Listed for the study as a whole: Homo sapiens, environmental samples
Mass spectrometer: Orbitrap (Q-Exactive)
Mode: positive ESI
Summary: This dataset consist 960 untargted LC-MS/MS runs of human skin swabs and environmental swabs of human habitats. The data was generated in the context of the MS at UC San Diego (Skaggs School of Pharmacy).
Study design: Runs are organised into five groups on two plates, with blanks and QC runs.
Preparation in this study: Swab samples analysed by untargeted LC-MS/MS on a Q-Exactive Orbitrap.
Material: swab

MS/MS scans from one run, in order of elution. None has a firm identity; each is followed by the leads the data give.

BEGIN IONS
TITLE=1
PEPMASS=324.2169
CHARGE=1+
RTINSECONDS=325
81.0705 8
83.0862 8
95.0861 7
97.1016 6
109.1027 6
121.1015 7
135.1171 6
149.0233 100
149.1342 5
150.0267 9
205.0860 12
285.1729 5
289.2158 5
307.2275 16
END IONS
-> Ion C18H30NO4+, likely [M+NH4]+ of C18H26O4; structure open. Class: Benzene and substituted derivatives. (p = 0.98).
Structure candidates for C18H26O4 [M+NH4]+, most likely first: 11% 1-O-butyl 2-O-hexyl benzene-1,2-dicarboxylate, CCCCCCOC(=O)c1ccccc1C(=O)OCCCC; 89% other
Peaks: 81.0705 = C6H9+; 83.0862 = C6H11+; 95.0861 = C7H11+; 97.1016 = C7H13+; 121.1015 = C9H13+; 135.1171 = C10H15+; 149.0233 = C8H5O3+

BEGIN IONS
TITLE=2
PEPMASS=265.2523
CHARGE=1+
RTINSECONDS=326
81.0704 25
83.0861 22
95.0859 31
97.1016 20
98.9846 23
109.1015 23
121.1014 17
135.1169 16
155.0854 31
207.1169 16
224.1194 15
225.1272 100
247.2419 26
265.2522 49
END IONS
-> Ion formula C18H33O+; adduct and structure open. (p = 1.00).
Peaks: 81.0704 = C6H9+; 83.0861 = C6H11+; 95.0859 = C7H11+; 97.1016 = C7H13+; 109.1015 = C8H13+; 121.1014 = C9H13+; 135.1169 = C10H15+; 247.2419 = C18H31+; 265.2522 = precursor

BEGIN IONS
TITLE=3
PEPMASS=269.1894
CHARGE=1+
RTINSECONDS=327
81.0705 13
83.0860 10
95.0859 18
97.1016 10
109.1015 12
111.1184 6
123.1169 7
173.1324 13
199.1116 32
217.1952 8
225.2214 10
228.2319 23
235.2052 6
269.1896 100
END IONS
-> Best ion formula, uncertain: C19H25O+. A better scan would help confirm this. (p = 0.72).
Peaks: 81.0705 = C6H9+; 83.0860 = C6H11+; 95.0859 = C7H11+; 97.1016 = C7H13+; 109.1015 = C8H13+; 123.1169 = C9H15+; 173.1324 = C13H17+; 199.1116 = C14H15O+; 269.1896 = precursor

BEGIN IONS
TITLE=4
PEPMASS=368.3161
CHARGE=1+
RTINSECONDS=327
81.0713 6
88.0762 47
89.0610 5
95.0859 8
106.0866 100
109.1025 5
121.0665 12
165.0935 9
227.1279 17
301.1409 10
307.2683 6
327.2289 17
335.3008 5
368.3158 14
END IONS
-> Best ion formula, uncertain: C22H42NO3+. The call may need more than this one scan. (p = 0.51).
Peaks: 88.0762 = C4H10NO+; 95.0859 = C7H11+; 106.0866 = C4H12NO2+; 109.1025 = C8H13+; 368.3158 = precursor

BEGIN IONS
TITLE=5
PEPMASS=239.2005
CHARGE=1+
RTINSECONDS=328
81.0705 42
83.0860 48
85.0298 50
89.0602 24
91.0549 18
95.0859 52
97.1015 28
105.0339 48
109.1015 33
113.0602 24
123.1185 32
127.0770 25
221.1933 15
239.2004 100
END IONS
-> Ion formula C15H27O2+; adduct and structure open.

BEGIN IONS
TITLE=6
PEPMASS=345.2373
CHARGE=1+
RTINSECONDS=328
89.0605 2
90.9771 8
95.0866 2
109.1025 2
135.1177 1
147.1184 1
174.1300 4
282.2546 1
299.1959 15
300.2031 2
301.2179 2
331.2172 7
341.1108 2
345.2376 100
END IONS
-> Neutral losses: C2H6O to 299.1959. Low-mass fragments fit 135.1177 C10H15+, 95.0866 C7H11+, 89.0605 C4H9O2+. No confident formula. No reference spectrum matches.

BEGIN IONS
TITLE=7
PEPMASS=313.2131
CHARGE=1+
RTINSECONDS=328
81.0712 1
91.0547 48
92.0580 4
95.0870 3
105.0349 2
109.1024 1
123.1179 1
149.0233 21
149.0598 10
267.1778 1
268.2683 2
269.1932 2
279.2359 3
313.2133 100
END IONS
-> Ion C19H30NaO2+, likely [M+Na]+ of C19H30O2; structure open. This ion alone may not settle the call. (p = 0.78).
Peaks: 91.0547 = C7H7+; 149.0598 = C9H9O2+; 313.2133 = precursor

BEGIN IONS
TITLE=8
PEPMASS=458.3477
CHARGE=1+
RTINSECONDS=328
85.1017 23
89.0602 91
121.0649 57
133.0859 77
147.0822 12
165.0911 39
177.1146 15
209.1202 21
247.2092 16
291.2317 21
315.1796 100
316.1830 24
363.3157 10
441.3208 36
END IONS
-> Ion formula C25H48NO6+; adduct and structure open. Class: Benzene and substituted derivatives. (p = 1.00).
Peaks: 85.1017 = C6H13+; 121.0649 = C8H9O+; 165.0911 = C10H13O2+; 209.1202 = C15H15N+•; 363.3157 = C23H41NO2+•; 441.3208 = C25H45O6+

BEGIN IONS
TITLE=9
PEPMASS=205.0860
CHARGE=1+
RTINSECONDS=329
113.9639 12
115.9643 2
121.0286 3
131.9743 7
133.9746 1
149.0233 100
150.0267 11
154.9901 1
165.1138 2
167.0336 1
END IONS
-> Ion formula C12H13O3+; adduct and structure open. A better scan would help confirm this. (p = 0.97).
Peaks: 149.0233 = C8H5O3+

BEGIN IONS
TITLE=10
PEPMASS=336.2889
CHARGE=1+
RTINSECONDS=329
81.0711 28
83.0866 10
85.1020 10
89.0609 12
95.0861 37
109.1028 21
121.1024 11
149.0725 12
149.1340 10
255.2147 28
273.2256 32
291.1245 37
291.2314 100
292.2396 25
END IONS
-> Neutral losses: C2H7N to 291.2314. Low-mass fragments fit 121.1024 C9H13+, 95.0861 C7H11+, 85.1020 C6H13+. No confident formula. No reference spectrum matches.

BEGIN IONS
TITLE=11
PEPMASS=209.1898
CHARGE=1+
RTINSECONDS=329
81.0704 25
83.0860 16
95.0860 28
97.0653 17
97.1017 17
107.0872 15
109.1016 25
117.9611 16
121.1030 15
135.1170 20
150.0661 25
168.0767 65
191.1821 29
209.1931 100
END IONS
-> Low-mass fragments fit 135.1170 C10H15+, 109.1016 C8H13+, 97.1017 C7H13+, 97.0653 C6H9O+, 95.0860 C7H11+, 83.0860 C6H11+, 81.0704 C6H9+. No confident formula. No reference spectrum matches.

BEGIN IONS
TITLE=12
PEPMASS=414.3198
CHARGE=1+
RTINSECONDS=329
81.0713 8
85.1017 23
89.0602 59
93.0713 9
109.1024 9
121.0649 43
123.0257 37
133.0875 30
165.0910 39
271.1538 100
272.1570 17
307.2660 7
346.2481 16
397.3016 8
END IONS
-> Best ion formula, uncertain: C23H44NO5+. A better scan would help confirm this. (p = 0.80).
Peaks: 85.1017 = C6H13+; 109.1024 = C8H13+; 121.0649 = C8H9O+; 165.0910 = C10H13O2+; 271.1538 = C14H23O5+

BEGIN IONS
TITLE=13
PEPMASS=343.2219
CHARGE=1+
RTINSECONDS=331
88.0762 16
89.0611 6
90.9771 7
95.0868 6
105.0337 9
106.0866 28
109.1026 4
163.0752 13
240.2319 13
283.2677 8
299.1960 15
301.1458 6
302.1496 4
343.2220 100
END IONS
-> Best ion formula, uncertain: C17H31N2O5+. A better scan would help confirm this. (p = 0.71).
Peaks: 88.0762 = C4H10NO+; 95.0868 = C7H11+; 105.0337 = C7H5O+; 106.0866 = C4H12NO2+; 163.0752 = C10H11O2+; 240.2319 = C15H30NO+; 343.2220 = precursor

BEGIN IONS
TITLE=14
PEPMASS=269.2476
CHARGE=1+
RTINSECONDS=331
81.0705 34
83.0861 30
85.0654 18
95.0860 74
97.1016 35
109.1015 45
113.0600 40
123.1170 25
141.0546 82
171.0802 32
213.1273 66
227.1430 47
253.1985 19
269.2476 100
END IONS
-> Ion formula C17H33O2+; adduct and structure open. (p = 0.99).
Peaks: 81.0705 = C6H9+; 83.0861 = C6H11+; 85.0654 = C5H9O+; 95.0860 = C7H11+; 97.1016 = C7H13+; 109.1015 = C8H13+; 113.0600 = C6H9O2+; 123.1170 = C9H15+; 269.2476 = precursor

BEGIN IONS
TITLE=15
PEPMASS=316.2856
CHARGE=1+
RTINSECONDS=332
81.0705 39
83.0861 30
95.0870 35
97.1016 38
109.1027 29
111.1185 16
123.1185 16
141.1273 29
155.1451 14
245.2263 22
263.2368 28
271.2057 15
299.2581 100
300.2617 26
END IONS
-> Ion formula C18H38NO3+; adduct and structure open. A better scan would help confirm this. (p = 0.94).
Peaks: 81.0705 = C6H9+; 83.0861 = C6H11+; 97.1016 = C7H13+; 141.1273 = C9H17O+; 245.2263 = C18H29+; 263.2368 = C18H31O+; 299.2581 = C18H35O3+
